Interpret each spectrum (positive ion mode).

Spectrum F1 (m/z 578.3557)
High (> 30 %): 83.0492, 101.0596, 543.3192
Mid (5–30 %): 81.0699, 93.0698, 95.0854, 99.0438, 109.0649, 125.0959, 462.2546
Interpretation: Tentative composition C28H52NO11+. Estimated probability 0.64. Retention 291 s.
Assigned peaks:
- 125.0959 = C8H13O+
- 109.0649 = C7H9O+
- 101.0596 = C5H9O2+
- 99.0438 = C5H7O2+
- 95.0854 = C7H11+
- 93.0698 = C7H9+
- 83.0492 = C5H7O+
- 81.0699 = C6H9+

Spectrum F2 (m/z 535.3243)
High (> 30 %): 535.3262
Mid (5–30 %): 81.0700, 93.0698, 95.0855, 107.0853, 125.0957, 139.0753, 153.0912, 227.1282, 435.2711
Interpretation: Tentative composition C28H48NaO8+. This scan alone may not settle the call. Estimated probability 0.60. Retention 302 s.
Assigned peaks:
- 535.3262 = precursor
- 435.2711 = C23H40NaO6+
- 227.1282 = C12H19O4+
- 153.0912 = C9H13O2+
- 139.0753 = C8H11O2+
- 125.0957 = C8H13O+
- 107.0853 = C8H11+
- 95.0855 = C7H11+
- 93.0698 = C7H9+
- 81.0700 = C6H9+

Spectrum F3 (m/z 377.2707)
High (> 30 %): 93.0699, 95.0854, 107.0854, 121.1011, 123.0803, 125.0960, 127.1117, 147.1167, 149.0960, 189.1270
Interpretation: Candidate ion formulas, none certain: C20H41O4S+ (95% of fragment height). Low-mass fragments fit 149.0960 C10H13O+, 147.1167 C11H15+, 127.1117 C8H15O+, 125.0960 C8H13O+, 123.0803 C8H11O+, 121.1011 C9H13+, 107.0854 C8H11+, 95.0854 C7H11+, 93.0699 C7H9+. Retention 296 s.

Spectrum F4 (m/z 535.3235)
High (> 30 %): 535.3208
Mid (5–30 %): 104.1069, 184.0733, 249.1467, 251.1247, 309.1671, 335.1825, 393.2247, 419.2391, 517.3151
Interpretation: Low-mass fragments fit 104.1069 C5H14NO+. Commonly read as 104.1069 (choline), though other structures fit. Retention 287 s.

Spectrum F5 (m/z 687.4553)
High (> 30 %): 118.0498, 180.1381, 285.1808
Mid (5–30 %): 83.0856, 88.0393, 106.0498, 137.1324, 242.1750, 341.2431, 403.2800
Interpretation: Ion C34H63N4O10+, likely [M+H]+ of C34H62N4O10; structure open. Estimated probability 0.82. Retention 297 s.
Assigned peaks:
- 403.2800 = C20H39N2O6+
- 341.2431 = C18H33N2O4+
- 285.1808 = C14H25N2O4+
- 242.1750 = C13H24NO3+
- 180.1381 = C11H18NO+
- 137.1324 = C10H17+
- 118.0498 = C4H8NO3+
- 106.0498 = C3H8NO3+
- 88.0393 = C3H6NO2+
- 83.0856 = C6H11+
Chance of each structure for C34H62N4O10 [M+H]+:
- CC1(C)CC(NC(=O)OCCCCCCOC(=O)NC2CC(C)(C)CC(C)(CNC(=O)OCCO)C2)CC(C)(CNC(=O)OCCO)C1 (in silico) (0.15)
- CC1(C)CC(NC(=O)OCCO)CC(C)(CNC(=O)OCCCCCCOC(=O)NCC2(C)CC(NC(=O)OCCO)CC(C)(C)C2)C1 (in silico) (0.03)
- not listed (0.82)

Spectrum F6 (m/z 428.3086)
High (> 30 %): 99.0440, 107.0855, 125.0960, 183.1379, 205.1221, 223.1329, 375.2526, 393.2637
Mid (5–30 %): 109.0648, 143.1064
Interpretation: Low-mass fragments fit 143.1064 C8H15O2+, 125.0960 C8H13O+, 109.0648 C7H9O+, 107.0855 C8H11+, 99.0440 C5H7O2+. Retention 291 s.

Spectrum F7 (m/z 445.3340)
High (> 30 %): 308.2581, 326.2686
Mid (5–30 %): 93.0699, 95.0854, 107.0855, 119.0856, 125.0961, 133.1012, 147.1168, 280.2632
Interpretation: Low-mass fragments fit 147.1168 C11H15+, 133.1012 C10H13+, 125.0961 C8H13O+, 119.0856 C9H11+, 107.0855 C8H11+, 95.0854 C7H11+, 93.0699 C7H9+. Retention 306 s.

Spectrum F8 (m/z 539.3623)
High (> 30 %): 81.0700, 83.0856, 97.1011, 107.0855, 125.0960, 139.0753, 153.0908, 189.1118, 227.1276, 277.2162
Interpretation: Candidate ion formulas, none certain: C28H51N4O4S+ (96% of fragment height). Low-mass fragments fit 125.0960 C8H13O+, 107.0855 C8H11+, 97.1011 C7H13+, 83.0856 C6H11+, 81.0700 C6H9+. Retention 292 s.

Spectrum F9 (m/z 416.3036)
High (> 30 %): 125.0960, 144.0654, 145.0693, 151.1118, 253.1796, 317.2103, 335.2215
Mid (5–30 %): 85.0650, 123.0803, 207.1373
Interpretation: Low-mass fragments fit 151.1118 C10H15O+, 144.0654 C6H10NO3+, 125.0960 C8H13O+, 123.0803 C8H11O+, 85.0650 C5H9O+. Retention 293 s.

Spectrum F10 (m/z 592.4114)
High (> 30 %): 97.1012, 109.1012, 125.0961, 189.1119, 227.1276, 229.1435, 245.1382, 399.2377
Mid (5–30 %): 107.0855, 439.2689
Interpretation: Low-mass fragments fit 125.0961 C8H13O+, 109.1012 C8H13+, 107.0855 C8H11+, 97.1012 C7H13+. Retention 289 s.

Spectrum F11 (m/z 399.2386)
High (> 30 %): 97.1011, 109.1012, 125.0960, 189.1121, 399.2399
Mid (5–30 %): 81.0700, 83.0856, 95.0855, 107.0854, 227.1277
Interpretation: Ion C21H35O7+, likely [M+H]+ of C21H34O7; structure open. Estimated probability 0.73. Retention 277 s.
Assigned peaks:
- 399.2399 = precursor
- 227.1277 = C12H19O4+
- 189.1121 = C9H17O4+
- 125.0960 = C8H13O+
- 109.1012 = C8H13+
- 107.0854 = C8H11+
- 97.1011 = C7H13+
- 95.0855 = C7H11+
- 83.0856 = C6H11+
- 81.0700 = C6H9+

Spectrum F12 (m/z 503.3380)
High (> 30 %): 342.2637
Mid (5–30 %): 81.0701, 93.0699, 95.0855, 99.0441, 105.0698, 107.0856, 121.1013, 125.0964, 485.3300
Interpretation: Tentative composition C30H47O6+. Retention 287 s.

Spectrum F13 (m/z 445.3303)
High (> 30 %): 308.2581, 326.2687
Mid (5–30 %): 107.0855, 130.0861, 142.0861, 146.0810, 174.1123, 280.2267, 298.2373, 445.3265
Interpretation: Candidate ion formulas, none certain: C22H46N4O3P+ (97% of fragment height). Low-mass fragments fit 174.1123 C8H16NO3+, 146.0810 C6H12NO3+, 142.0861 C7H12NO2+, 130.0861 C6H12NO2+, 107.0855 C8H11+. Retention 299 s.

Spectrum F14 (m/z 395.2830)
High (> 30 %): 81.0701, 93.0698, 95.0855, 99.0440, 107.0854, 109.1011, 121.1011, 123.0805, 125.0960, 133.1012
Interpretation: Candidate ion formulas, none certain: C20H43O5S+ (100% of fragment height). Low-mass fragments fit 133.1012 C10H13+, 125.0960 C8H13O+, 123.0805 C8H11O+, 121.1011 C9H13+, 109.1011 C8H13+, 107.0854 C8H11+, 99.0440 C5H7O2+, 95.0855 C7H11+, 93.0698 C7H9+, 81.0701 C6H9+. Retention 287 s.

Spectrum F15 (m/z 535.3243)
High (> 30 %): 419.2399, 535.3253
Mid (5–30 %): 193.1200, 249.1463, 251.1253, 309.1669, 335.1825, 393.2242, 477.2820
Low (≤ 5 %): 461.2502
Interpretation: Tentative composition C30H47O8+. This scan alone may not settle the call. Retention 280 s.

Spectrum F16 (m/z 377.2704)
High (> 30 %): 107.0854, 123.0803, 125.0960, 127.1116, 147.1167, 149.0959, 155.1065, 165.1272, 189.1272, 193.1584
Interpretation: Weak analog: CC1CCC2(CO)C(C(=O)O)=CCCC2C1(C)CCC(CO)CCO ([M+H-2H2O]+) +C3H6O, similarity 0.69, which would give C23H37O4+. Candidate ion formulas, none certain: C20H41O4S+ (91% of fragment height). Low-mass fragments fit 165.1272 C11H17O+, 155.1065 C9H15O2+, 149.0959 C10H13O+, 147.1167 C11H15+, 127.1116 C8H15O+, 125.0960 C8H13O+, 123.0803 C8H11O+, 107.0854 C8H11+. Retention 279 s.

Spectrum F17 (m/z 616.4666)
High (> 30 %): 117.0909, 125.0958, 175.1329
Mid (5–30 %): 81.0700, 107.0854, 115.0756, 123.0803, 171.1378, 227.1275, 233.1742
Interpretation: Tentatively PPG (10), CC(O)COC(C)COC(C)COC(C)COC(C)COC(C)COC(C)COC(C)COC(C)COC(C)CO (C30H62O11, [M+NH4]+). Estimated probability 0.65. Retention 300 s.
Assigned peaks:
- 233.1742 = C12H25O4+
- 227.1275 = C12H19O4+
- 175.1329 = C9H19O3+
- 171.1378 = C10H19O2+
- 125.0958 = C8H13O+
- 123.0803 = C8H11O+
- 117.0909 = C6H13O2+
- 115.0756 = C6H11O2+
- 107.0854 = C8H11+
- 81.0700 = C6H9+
Chance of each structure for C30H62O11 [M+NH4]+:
- PPG (10), CC(O)COC(C)COC(C)COC(C)COC(C)COC(C)COC(C)COC(C)COC(C)COC(C)CO (0.65)
- CC(O)COC(C)COC(C)COC(C)COC(C)COCC(C)OCC(C)OCC(C)OCC(C)OCC(C)O (0.07)
- not listed (0.28)

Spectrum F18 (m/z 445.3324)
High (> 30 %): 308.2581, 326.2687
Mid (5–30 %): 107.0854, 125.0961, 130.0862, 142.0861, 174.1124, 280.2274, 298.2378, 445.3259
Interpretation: Low-mass fragments fit 174.1124 C8H16NO3+, 142.0861 C7H12NO2+, 130.0862 C6H12NO2+, 125.0961 C8H13O+, 107.0854 C8H11+. Retention 300 s.

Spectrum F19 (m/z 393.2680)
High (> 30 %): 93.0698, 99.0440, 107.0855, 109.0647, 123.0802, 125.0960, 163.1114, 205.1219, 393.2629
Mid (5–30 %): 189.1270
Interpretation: Candidate ion formulas, none certain: C20H41O5S+ (91% of fragment height). Low-mass fragments fit 163.1114 C11H15O+, 125.0960 C8H13O+, 123.0802 C8H11O+, 109.0647 C7H9O+, 107.0855 C8H11+, 99.0440 C5H7O2+, 93.0698 C7H9+. Retention 285 s.

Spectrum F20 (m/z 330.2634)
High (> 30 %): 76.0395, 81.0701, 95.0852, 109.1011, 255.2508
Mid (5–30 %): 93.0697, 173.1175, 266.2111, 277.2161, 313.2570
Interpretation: Ion C18H36NO4+, likely [M+H]+ of C18H35NO4; structure open. Class: Carboxylic acids and derivatives. Estimated probability 0.87. Retention 307 s.
Assigned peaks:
- 277.2161 = C18H29O2+ loss of 2 H2O + NH3
- 266.2111 = C16H28NO2+ loss of C2H8O2
- 173.1175 = C9H17O3+
- 109.1011 = C8H13+
- 95.0852 = C7H11+
- 93.0697 = C7H9+
- 81.0701 = C6H9+
- 76.0395 = C2H6NO2+

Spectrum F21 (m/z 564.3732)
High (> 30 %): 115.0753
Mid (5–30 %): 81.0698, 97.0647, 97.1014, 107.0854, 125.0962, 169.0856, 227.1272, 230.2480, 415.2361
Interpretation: Ion C28H54NO10+, likely [M+NH4]+ of C28H50O10; structure open. This scan alone may not settle the call. Estimated probability 0.89. Retention 303 s.
Assigned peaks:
- 230.2480 = C14H32NO+
- 227.1272 = C12H19O4+
- 169.0856 = C9H13O3+
- 125.0962 = C8H13O+
- 115.0753 = C6H11O2+
- 107.0854 = C8H11+
- 97.1014 = C7H13+
- 97.0647 = C6H9O+
- 81.0698 = C6H9+

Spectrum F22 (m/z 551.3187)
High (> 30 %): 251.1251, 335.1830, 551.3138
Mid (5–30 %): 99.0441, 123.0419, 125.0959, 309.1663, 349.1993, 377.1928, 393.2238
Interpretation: Candidate ion formulas, none certain: C28H48NaO9+ (89% of fragment height). Low-mass fragments fit 125.0959 C8H13O+, 99.0441 C5H7O2+. Retention 278 s.

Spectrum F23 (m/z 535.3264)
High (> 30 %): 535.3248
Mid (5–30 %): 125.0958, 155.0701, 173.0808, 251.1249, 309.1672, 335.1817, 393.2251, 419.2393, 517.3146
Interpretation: Tentative composition C30H47O8+. This scan alone may not settle the call. Estimated probability 0.88. Retention 288 s.
Assigned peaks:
- 535.3248 = precursor
- 517.3146 = C30H45O7+ loss of H2O
- 173.0808 = C8H13O4+
- 155.0701 = C8H11O3+
- 125.0958 = C8H13O+
Chance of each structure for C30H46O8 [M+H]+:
- Cucurbitacin H, CC1(C)C(=O)C(O)CC2C1=CCC1C2(C)C(=O)CC2(C)C(C(C)(O)C(=O)CC(O)C(C)(C)O)C(O)CC12C (0.11)
- CC(C)(O)C(O)CC(=O)C(C)(O)C1C(O)CC2(C)C3CC=C4C(CC(=O)C(O)C4(C)C)C3(C)C(=O)CC12C (0.09)
- C=C1CC(O)C(CCC2CCC3(OC2)OC2(O)CCC3(C)OC2(C)C)C(C)(C)C1CC=C1C(=O)COC1O (0.03)
- not listed (0.77)

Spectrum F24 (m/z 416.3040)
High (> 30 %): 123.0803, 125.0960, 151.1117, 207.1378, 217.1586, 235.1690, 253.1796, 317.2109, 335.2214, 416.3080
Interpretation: Low-mass fragments fit 151.1117 C10H15O+, 125.0960 C8H13O+, 123.0803 C8H11O+. Retention 287 s.

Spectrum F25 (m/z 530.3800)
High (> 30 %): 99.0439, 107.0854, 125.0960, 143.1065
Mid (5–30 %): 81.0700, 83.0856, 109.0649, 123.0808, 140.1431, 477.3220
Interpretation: Candidate ion formulas, none certain: C27H52N3O7+ (91% of fragment height). Low-mass fragments fit 143.1065 C8H15O2+, 140.1431 C9H18N+, 125.0960 C8H13O+, 123.0808 C8H11O+, 109.0649 C7H9O+, 107.0854 C8H11+, 99.0439 C5H7O2+, 83.0856 C6H11+, 81.0700 C6H9+. Retention 284 s.

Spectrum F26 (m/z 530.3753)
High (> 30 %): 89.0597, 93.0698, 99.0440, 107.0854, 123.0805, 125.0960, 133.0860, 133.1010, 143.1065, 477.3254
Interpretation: Low-mass fragments fit 143.1065 C8H15O2+, 133.1010 C10H13+, 133.0860 C6H13O3+, 125.0960 C8H13O+, 123.0805 C8H11O+, 107.0854 C8H11+, 99.0440 C5H7O2+, 93.0698 C7H9+, 89.0597 C4H9O2+. Commonly read as 133.0860 (polyethylene glycol unit), 89.0597 (polyethylene glycol unit), though other structures fit. Retention 276 s.

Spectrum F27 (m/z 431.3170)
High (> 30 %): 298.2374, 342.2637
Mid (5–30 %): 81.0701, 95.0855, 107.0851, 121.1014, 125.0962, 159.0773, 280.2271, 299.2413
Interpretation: Low-mass fragments fit 125.0962 C8H13O+, 121.1014 C9H13+, 107.0851 C8H11+, 95.0855 C7H11+, 81.0701 C6H9+. Retention 288 s.

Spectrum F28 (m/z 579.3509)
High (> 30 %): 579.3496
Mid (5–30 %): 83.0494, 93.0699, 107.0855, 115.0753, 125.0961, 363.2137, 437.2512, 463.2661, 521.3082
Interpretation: Candidate ion formulas, none certain: C30H52NaO9+ (92% of fragment height). Low-mass fragments fit 125.0961 C8H13O+, 115.0753 C6H11O2+, 107.0855 C8H11+, 93.0699 C7H9+, 83.0494 C5H7O+. Retention 285 s.

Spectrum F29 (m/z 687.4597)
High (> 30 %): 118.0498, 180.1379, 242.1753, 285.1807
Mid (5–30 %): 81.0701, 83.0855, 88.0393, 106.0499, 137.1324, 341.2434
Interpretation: Low-mass fragments fit 137.1324 C10H17+, 118.0498 C4H8NO3+, 106.0499 C3H8NO3+, 88.0393 C3H6NO2+, 83.0855 C6H11+, 81.0701 C6H9+. Retention 298 s.

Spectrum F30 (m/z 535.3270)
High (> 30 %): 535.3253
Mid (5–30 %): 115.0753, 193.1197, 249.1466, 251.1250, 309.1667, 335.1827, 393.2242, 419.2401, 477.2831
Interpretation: Tentative composition C30H47O8+. This scan alone may not settle the call. Retention 282 s.

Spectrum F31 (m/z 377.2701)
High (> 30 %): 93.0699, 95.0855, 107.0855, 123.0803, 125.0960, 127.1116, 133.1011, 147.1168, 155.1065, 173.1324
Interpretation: Tentative composition C23H37O4+. This scan alone may not settle the call. Estimated probability 0.77. Retention 287 s.
Assigned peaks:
- 173.1324 = C13H17+
- 155.1065 = C9H15O2+
- 147.1168 = C11H15+
- 133.1011 = C10H13+
- 127.1116 = C8H15O+
- 125.0960 = C8H13O+
- 123.0803 = C8H11O+
- 107.0855 = C8H11+
- 95.0855 = C7H11+
- 93.0699 = C7H9+

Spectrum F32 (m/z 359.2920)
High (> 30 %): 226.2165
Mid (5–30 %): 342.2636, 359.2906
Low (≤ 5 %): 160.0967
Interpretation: Ion C19H39N2O4+, likely [M+H]+ of C19H38N2O4; structure open. Estimated probability 0.71. Retention 279 s.
Assigned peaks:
- 359.2906 = precursor
- 342.2636 = C19H36NO4+ loss of NH3
- 226.2165 = C14H28NO+
Chance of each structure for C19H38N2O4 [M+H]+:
- CCCCCCCCCCCC(=O)NCCN(CCO)CCC(=O)O (0.15)
- not listed (0.85)

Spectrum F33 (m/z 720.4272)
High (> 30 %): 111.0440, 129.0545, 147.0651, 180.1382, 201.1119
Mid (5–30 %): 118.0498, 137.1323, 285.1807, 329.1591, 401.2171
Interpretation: Tentative composition C34H62N3O13+. Estimated probability 0.64. Retention 299 s.
Assigned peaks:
- 401.2171 = C20H33O8+
- 329.1591 = C16H25O7+
- 285.1807 = C14H25N2O4+
- 201.1119 = C10H17O4+
- 180.1382 = C11H18NO+
- 147.0651 = C6H11O4+
- 137.1323 = C10H17+
- 129.0545 = C6H9O3+
- 118.0498 = C4H8NO3+
- 111.0440 = C6H7O2+

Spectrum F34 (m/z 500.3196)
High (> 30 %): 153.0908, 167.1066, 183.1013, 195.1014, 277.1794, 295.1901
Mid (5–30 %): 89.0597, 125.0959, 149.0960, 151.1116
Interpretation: Tentative composition C26H46NO8+. This scan alone may not settle the call. Estimated probability 0.74. Retention 308 s.
Assigned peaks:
- 295.1901 = C17H27O4+
- 277.1794 = C17H25O3+
- 195.1014 = C11H15O3+
- 183.1013 = C10H15O3+
- 167.1066 = C10H15O2+
- 153.0908 = C9H13O2+
- 151.1116 = C10H15O+
- 149.0960 = C10H13O+
- 125.0959 = C8H13O+
- 89.0597 = C4H9O2+

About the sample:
Species named by the depositors: Homo sapiens
Mass spectrometer: Q Exactive
Material: surface swab
Extract: ethanol
Setting: house
Study: Homechem LCMS data
Keywords: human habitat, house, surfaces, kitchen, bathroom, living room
